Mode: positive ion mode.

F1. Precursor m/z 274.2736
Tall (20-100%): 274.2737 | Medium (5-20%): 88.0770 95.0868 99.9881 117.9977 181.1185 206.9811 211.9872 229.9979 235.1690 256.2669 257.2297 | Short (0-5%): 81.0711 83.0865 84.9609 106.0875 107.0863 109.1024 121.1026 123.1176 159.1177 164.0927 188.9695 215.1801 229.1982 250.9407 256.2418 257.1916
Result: Ion formula probably C16H36NO2+. Elutes at 371 s.

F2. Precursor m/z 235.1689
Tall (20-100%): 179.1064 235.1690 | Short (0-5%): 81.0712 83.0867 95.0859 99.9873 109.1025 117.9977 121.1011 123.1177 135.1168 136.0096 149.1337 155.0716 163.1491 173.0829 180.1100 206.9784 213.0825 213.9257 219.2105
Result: Ion formula probably C15H23O2+. Elutes at 369 s.

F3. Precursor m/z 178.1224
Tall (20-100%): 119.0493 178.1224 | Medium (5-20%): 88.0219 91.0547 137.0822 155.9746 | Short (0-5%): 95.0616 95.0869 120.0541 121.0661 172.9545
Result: Ion formula C11H16NO+; adduct and structure open. This scan alone may not settle the call. (p = 0.94). Elutes at 366 s.
Assigned peaks: m/z 91.0547 C7H7+ (C4H9NO lost) | m/z 95.0869 C7H11+ (C4H5NO lost) | m/z 119.0493 C8H7O+ (C3H9N lost) | m/z 121.0661 C8H9O+ (C3H7N lost) | m/z 178.1224 C11H16NO+ (precursor)

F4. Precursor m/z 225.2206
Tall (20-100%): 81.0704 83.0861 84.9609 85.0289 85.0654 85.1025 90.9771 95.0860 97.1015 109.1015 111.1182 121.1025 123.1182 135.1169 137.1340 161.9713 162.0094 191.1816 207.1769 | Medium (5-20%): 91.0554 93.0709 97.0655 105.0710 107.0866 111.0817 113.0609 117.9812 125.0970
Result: Ion C15H29O+, likely [M+H]+ of C15H28O; structure open. (p = 0.74). Elutes at 371 s.
Structure candidates for C15H28O [M+H]+, most likely first: Cyclopentadecanone, O=C1CCCCCCCCCCCCCC1 (9%) | Pentadec-8-en-2-one, CCCCCCC=CCCCCCC(C)=O (3%) | something else (88%)
Assigned peaks: m/z 81.0704 C6H9+ | m/z 83.0861 C6H11+ | m/z 85.0654 C5H9O+ | m/z 85.1025 C6H13+ | m/z 93.0709 C7H9+ | m/z 95.0860 C7H11+ | m/z 97.0655 C6H9O+ | m/z 97.1015 C7H13+ | m/z 107.0866 C8H11+ | m/z 109.1015 C8H13+ | m/z 111.0817 C7H11O+ | m/z 111.1182 C8H15+ | m/z 121.1025 C9H13+ | m/z 123.1182 C9H15+ | m/z 125.0970 C8H13O+ | m/z 137.1340 C10H17+ (C5H12O lost)

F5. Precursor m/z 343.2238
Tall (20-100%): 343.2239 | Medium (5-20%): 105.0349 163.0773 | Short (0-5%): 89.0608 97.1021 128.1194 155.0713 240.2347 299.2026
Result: Fragments with one fitting formula: 155.0713 C8H11O3+, 97.1021 C7H13+, 89.0608 C4H9O2+. Commonly read as 89.0608 (polyethylene glycol unit), though other structures fit. Formula: undetermined. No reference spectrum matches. Elutes at 370 s.

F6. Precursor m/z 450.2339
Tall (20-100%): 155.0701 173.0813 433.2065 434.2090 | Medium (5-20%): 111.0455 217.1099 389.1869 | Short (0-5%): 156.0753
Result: Tentatively Lactone G (AA-DEG), O=C1CCCCC(=O)OCCOCCO1 (C10H16O5, [2M+NH4]+). Another ion of the same compound would help confirm this. (p = 0.57). Elutes at 370 s.
Assigned peaks: m/z 111.0455 C6H7O2+ | m/z 155.0701 C8H11O3+ | m/z 173.0813 C8H13O4+ | m/z 217.1099 C13H15NO2+•

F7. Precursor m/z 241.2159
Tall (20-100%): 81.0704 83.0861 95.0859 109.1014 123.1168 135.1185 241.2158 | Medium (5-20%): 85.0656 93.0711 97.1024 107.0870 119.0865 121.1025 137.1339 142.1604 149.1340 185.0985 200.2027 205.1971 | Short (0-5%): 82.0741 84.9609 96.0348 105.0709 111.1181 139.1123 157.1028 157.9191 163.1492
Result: Losses from the precursor: 2 H2O to 205.1971. Formula candidates: C15H29O2+, score 0.65. Assuming C15H29O2+: fragments: 163.1492 C12H19+, 139.1123 C9H15O+, 137.1339 C10H17+, 123.1168 C9H15+, 121.1025 C9H13+, 119.0865 C9H11+, 111.1181 C8H15+, 109.1014 C8H13+, 107.0870 C8H11+, 105.0709 C8H9+, 97.1024 C7H13+, 95.0859 C7H11+, 93.0711 C7H9+, 85.0656 C5H9O+, 83.0861 C6H11+, 81.0704 C6H9+. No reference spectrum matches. Elutes at 372 s.

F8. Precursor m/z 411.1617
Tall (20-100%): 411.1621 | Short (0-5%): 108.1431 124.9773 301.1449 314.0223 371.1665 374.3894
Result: Ion formula probably C18H28NaO9+. Another ion of the same compound would help confirm this. Elutes at 367 s.

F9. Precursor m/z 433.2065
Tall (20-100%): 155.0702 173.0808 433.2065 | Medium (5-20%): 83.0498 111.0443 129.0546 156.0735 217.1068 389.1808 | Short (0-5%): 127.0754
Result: Tentatively 1,4,7,14,17,20-hexaoxacyclohexacosane-8,13,21,26-tetrone, O=C1CCCCC(=O)OCCOCCOC(=O)CCCCC(=O)OCCOCCO1 (C20H32O10, [M+H]+). Likely class: Carboxylic acids and derivatives. (p = 0.67). Elutes at 366 s.
Structure candidates for C20H32O10 [M+H]+, most likely first: 1,4,7,14,17,20-hexaoxacyclohexacosane-8,13,21,26-tetrone, O=C1CCCCC(=O)OCCOCCOC(=O)CCCCC(=O)OCCOCCO1 (67%) | something else (33%)
Assigned peaks: m/z 83.0498 C5H7O+ | m/z 111.0443 C6H7O2+ | m/z 127.0754 C7H11O2+ | m/z 129.0546 C6H9O3+ | m/z 155.0702 C8H11O3+ | m/z 173.0808 C8H13O4+ | m/z 389.1808 C18H29O9+ (C2H4O lost) | m/z 433.2065 C20H33O10+ (precursor)

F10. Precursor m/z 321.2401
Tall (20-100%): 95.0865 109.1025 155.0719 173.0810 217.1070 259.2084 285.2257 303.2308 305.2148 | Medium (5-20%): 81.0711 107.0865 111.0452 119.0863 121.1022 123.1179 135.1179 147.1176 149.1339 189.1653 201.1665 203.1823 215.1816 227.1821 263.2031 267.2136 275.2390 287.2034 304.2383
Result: Losses from the precursor: H2O to 303.2308. Fragments with one fitting formula: 123.1179 C9H15+, 121.1022 C9H13+, 119.0863 C9H11+, 111.0452 C6H7O2+, 109.1025 C8H13+, 107.0865 C8H11+, 95.0865 C7H11+, 81.0711 C6H9+. Formula: undetermined. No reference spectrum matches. Elutes at 368 s.

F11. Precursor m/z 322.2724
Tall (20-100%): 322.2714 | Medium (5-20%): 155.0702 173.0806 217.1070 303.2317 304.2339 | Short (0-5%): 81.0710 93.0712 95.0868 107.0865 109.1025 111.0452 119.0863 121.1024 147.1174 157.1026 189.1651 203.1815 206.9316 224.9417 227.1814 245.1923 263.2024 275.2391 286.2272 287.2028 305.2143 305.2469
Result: Fragments with one fitting formula: 121.1024 C9H13+, 119.0863 C9H11+, 111.0452 C6H7O2+, 109.1025 C8H13+, 107.0865 C8H11+, 81.0710 C6H9+. Formula: undetermined. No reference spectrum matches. Elutes at 374 s.

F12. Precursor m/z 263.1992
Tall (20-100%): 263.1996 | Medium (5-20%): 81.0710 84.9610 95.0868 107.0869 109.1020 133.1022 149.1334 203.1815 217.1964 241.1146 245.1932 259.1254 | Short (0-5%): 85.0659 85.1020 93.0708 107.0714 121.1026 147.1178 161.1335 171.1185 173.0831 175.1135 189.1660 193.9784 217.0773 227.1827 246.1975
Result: Fragments with one fitting formula: 109.1020 C8H13+, 107.0714 C4H11O3+, 85.1020 C6H13+, 85.0659 C5H9O+, 81.0710 C6H9+. Formula: undetermined. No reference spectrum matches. Elutes at 370 s.

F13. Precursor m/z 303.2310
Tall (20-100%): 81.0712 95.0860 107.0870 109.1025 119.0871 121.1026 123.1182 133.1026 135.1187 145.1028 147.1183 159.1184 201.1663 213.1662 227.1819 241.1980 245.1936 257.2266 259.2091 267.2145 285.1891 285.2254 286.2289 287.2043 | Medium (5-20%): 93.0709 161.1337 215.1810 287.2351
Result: Losses from the precursor: CH2O2 to 257.2266. Fragments with one fitting formula: 123.1182 C9H15+, 95.0860 C7H11+, 93.0709 C7H9+. Formula: undetermined. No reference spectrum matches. Elutes at 370 s.

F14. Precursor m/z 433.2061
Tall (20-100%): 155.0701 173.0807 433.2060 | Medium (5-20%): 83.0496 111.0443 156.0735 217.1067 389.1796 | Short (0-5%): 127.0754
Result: Tentatively Lactone G (AA-DEG), O=C1CCCCC(=O)OCCOCCO1 (C10H16O5, [2M+H]+). Another ion of the same compound would help confirm this. (p = 0.58). Elutes at 372 s.
Assigned peaks: m/z 83.0496 C5H7O+ | m/z 111.0443 C6H7O2+ | m/z 127.0754 C7H11O2+ | m/z 155.0701 C8H11O3+ | m/z 173.0807 C8H13O4+ | m/z 433.2060 C20H33O10+ (precursor)

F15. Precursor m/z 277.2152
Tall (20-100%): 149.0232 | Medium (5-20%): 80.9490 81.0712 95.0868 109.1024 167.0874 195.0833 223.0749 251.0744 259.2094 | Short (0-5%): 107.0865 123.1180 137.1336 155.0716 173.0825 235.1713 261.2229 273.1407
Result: Ion formula probably C18H29O2+. This scan alone may not settle the call. Much of the strong signal is not assigned to this ion. Elutes at 373 s.

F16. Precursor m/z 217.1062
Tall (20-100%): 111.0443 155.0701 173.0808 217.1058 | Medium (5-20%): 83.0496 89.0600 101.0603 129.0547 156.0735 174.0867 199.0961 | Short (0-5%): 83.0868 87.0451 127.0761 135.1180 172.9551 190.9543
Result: Fragments with one fitting formula: 101.0603 C5H9O2+, 89.0600 C4H9O2+, 87.0451 C4H7O2+, 83.0496 C5H7O+. Formula: undetermined. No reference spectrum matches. Elutes at 369 s.

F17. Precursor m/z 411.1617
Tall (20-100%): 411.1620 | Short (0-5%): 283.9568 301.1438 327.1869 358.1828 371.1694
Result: Tentatively 1,4,7,14,17-pentaoxacyclotricosane-8,13,18,23-tetrone, O=C1CCCCC(=O)OCCOC(=O)CCCCC(=O)OCCOCCO1 (C18H28O9, [M+Na]+). Another ion of the same compound would help confirm this. (p = 0.60). Elutes at 373 s.
Assigned peaks: m/z 301.1438 C16H22NaO4+ | m/z 411.1620 C18H28NaO9+ (precursor)

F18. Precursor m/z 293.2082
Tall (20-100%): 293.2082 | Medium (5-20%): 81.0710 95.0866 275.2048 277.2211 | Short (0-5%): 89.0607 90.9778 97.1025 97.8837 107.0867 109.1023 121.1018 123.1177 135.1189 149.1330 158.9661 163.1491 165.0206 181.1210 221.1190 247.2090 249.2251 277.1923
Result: Fragments with one fitting formula: 123.1177 C9H15+, 109.1023 C8H13+, 95.0866 C7H11+, 89.0607 C4H9O2+, 81.0710 C6H9+. Commonly read as 89.0607 (polyethylene glycol unit), though other structures fit. Formula: undetermined. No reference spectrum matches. Elutes at 367 s.

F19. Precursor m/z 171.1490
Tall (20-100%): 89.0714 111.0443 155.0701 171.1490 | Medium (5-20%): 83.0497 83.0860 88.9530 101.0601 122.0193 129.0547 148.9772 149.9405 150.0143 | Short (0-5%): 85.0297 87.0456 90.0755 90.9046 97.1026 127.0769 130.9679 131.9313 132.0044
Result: Ion C9H19N2O+, likely [M+H]+ of C9H18N2O; structure open. Elutes at 370 s.

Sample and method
Species: Homo sapiens
Mass spectrometer: Q Exactive
Preparation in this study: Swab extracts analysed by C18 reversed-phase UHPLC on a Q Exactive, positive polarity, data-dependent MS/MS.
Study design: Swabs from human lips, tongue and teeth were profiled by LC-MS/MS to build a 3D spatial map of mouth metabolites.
Method: C18 RP-UHPLC, Q Exactive, positive mode
Material: mouth swab
Dataset: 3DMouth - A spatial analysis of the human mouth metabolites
